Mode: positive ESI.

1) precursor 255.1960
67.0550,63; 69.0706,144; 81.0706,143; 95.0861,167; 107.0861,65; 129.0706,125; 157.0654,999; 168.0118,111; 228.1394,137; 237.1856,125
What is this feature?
Likely formula C15H26O3 ([M+H]+, ion C15H27O3+). Retention 980 s.

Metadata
Species: Cyrtopodium glutiniferum
MS platform: Q Exactive Plus
Preparation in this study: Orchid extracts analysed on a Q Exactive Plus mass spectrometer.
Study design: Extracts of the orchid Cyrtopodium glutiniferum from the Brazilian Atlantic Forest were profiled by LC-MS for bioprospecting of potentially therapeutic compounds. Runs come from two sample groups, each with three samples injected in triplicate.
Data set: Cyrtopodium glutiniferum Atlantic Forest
